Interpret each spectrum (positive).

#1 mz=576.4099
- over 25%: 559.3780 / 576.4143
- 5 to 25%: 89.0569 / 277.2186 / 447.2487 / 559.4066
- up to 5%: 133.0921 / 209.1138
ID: Best ion formula, uncertain: C30H58NO9+. This spectrum alone may not be enough to confirm it. RT = 62 s

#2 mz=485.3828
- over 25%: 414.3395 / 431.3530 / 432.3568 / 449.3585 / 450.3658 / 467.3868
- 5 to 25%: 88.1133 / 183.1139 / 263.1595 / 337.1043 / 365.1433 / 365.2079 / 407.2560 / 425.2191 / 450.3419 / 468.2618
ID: Losses from the precursor: 3 H2O to 431.3530. By mass alone: 88.1133 C5H14N+. RT = 49 s

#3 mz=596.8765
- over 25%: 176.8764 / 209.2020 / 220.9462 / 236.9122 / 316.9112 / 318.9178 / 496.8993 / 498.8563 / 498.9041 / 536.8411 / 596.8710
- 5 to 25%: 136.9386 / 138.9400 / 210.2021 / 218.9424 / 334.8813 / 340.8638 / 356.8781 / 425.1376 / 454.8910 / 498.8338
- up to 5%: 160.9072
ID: Likely inorganic or metal-containing ion. Confidence 0.65. RT = 26 s

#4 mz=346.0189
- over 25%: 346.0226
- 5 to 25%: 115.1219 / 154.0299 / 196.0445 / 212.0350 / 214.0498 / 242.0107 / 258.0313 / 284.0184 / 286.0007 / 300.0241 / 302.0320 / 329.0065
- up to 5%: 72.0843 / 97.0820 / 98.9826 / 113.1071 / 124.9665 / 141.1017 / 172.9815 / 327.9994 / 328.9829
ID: By mass alone: 113.1071 C6H13N2+. RT = 30 s

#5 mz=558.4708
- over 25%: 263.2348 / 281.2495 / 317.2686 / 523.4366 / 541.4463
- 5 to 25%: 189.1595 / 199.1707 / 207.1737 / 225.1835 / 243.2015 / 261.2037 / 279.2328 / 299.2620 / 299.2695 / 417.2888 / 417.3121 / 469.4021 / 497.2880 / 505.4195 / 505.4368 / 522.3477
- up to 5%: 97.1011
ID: Losses from the precursor: NH3 to 541.4463, H2O + NH3 to 523.4366. Peaks explained: 541.4463 C32H61O6+, 523.4366 C32H59O5+, 317.2686 C18H37O4+, 281.2495 C18H33O2+, 279.2328 C18H31O2+, 199.1707 C12H23O2+. Best ion formula, uncertain: C32H64NO6+. Confidence 0.89. RT = 112 s

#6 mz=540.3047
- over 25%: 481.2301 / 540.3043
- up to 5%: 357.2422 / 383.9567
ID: Best ion formula, uncertain: C26H48NNaO7P+. Another ion of the same compound would help confirm this. RT = 64 s

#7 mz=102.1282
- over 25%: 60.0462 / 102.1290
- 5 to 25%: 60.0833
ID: Best ion formula, uncertain: C6H16N+. RT = 70 s

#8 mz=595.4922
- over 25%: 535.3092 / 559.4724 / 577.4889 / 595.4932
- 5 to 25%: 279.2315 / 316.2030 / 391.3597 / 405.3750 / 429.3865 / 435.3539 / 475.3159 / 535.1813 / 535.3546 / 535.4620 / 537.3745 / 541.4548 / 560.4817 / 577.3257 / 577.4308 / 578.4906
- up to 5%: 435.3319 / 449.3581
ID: Losses from the precursor: 2 H2O to 559.4724. Fragment formulas: 559.4724 C36H63O4+, 405.3750 C27H49O2+, 391.3597 C26H47O2+, 279.2315 C18H31O2+. Ion C36H67O6+, likely [M+H]+ of C36H66O6; structure open. RT = 130 s

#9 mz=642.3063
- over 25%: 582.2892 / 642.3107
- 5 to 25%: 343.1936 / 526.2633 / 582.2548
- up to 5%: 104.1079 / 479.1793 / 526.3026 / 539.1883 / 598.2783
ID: Losses from the precursor: C2H4O2 to 582.2892. By mass alone: 104.1079 C5H14NO+. RT = 74 s

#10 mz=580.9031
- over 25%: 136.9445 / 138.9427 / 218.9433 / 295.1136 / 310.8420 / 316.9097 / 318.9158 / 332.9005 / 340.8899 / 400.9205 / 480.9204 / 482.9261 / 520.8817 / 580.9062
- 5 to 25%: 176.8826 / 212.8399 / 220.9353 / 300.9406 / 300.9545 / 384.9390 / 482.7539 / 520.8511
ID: Likely inorganic or metal-containing ion. Confidence 0.65. RT = 25 s

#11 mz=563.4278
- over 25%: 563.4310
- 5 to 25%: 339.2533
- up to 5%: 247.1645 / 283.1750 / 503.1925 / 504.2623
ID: Best ion formula, uncertain: C32H60NaO6+. Another ion of the same compound would help confirm this. Confidence 0.81. RT = 107 s

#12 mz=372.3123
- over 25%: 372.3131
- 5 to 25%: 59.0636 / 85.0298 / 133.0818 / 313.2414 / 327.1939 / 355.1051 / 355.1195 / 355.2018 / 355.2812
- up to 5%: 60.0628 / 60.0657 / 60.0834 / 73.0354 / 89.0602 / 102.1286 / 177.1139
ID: Losses from the precursor: C3H9N to 313.2414. By mass alone: 102.1286 C6H16N+, 89.0602 C4H9O2+. RT = 58 s

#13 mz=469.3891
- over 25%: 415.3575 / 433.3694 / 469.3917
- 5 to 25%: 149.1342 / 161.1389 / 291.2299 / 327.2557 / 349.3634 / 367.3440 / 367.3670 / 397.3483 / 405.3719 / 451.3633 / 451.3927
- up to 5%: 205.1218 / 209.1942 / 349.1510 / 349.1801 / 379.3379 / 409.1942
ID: Losses from the precursor: 2 H2O to 433.3694. Ranked ion formulas (unconfirmed): C28H53O5+ (score 0.92, explains 44%). Top candidate: [M+H]+ of C28H52O5. If C28H53O5+: peaks explained: 433.3694 C28H49O3+, 415.3575 C28H47O2+, 405.3719 C27H49O2+, 397.3483 C28H45O+, 379.3379 C28H43+, 327.2557 C19H35O4+. RT = 88 s

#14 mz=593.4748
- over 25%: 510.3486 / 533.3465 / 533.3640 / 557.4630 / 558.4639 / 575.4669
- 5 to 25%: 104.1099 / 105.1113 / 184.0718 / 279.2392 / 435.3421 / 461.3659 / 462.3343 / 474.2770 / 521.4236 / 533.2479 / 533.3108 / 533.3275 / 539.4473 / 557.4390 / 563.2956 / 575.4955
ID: Losses from the precursor: H2O to 575.4669, 3 H2O to 539.4473. Assigned ions: 575.4669 C36H63O5+, 539.4473 C36H59O3+, 521.4236 C32H57O5+, 461.3659 C29H49O4+. Best ion formula, uncertain: C36H65O6+. RT = 115 s

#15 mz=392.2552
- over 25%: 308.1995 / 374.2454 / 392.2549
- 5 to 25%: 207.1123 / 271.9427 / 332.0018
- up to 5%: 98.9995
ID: Losses from the precursor: H2O to 374.2454. Ion C21H34N3O4+, likely [M+H]+ of C21H33N3O4; structure open. Confidence 0.79. RT = 48 s.
Chance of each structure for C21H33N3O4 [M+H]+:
  CC(C)(C)C(=O)Nc1cc(NC(=O)C(C)(C)C)c(O)c(NC(=O)C(C)(C)C)c1 (in silico) (20%)
  none of these (80%)

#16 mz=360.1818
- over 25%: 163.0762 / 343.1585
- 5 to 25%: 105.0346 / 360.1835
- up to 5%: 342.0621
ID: Tentatively Di(propylene glycol) dibenzoate, CC(COCC(C)OC(=O)c1ccccc1)OC(=O)c1ccccc1 or a related isomer (C20H22O5, [M+NH4]+). Confidence 0.58. RT = 58 s.
Chance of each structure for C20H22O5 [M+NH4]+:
  Di(propylene glycol) dibenzoate, CC(COCC(C)OC(=O)c1ccccc1)OC(=O)c1ccccc1 (40%)
  3-(3-benzoyloxypropoxy)propyl benzoate, O=C(OCCCOCCCOC(=O)c1ccccc1)c1ccccc1 (8%)
  2-(2-benzoyloxypropoxy)propyl benzoate, CC(COC(=O)c1ccccc1)OCC(C)OC(=O)c1ccccc1 (4%)
  2-(1-benzoyloxypropan-2-yloxy)propyl benzoate, CC(COC(=O)c1ccccc1)OC(C)COC(=O)c1ccccc1 (3%)
  none of these (45%)

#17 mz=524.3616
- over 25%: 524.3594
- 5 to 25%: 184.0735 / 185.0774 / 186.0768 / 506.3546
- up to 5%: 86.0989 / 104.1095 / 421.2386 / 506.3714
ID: Losses from the precursor: H2O to 506.3546. Best ion formula, uncertain: C26H53NO7P+. The selected precursor is its M+2 isotope peak. Confidence 0.74. RT = 96 s

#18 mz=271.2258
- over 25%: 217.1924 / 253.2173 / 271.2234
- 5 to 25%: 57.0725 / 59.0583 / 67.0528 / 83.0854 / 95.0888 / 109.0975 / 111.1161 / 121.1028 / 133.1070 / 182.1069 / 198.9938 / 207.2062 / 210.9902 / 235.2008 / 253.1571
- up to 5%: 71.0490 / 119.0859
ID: Losses from the precursor: H2O to 253.2173. Best ion formula, uncertain: C16H31O3+. A better scan would help confirm this. RT = 42 s

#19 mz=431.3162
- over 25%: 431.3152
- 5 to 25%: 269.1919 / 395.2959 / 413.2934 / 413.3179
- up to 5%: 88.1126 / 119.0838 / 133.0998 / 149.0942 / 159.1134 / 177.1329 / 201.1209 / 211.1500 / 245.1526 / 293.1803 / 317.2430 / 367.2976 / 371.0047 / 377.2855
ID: Losses from the precursor: 2 H2O to 395.2959. Main product ions: 395.2959 C27H39O2+, 377.2855 C27H37O+, 269.1919 C19H25O+, 211.1500 C16H19+. Best ion formula, uncertain: C27H43O4+. Confidence 0.77. RT = 43 s

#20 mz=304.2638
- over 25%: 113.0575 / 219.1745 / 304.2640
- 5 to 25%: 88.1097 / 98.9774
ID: Best ion formula, uncertain: C20H34NO+. Confidence 0.84. RT = 51 s

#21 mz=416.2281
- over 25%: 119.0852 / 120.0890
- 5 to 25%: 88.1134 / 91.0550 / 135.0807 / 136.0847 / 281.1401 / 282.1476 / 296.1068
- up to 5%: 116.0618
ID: By mass alone: 119.0852 C9H11+, 91.0550 C7H7+. RT = 43 s

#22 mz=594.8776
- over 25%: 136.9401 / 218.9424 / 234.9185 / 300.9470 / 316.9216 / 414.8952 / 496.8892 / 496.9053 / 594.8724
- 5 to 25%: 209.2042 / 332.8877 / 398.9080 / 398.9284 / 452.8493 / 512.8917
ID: Likely inorganic or metal-containing ion. Confidence 0.80. RT = 25 s

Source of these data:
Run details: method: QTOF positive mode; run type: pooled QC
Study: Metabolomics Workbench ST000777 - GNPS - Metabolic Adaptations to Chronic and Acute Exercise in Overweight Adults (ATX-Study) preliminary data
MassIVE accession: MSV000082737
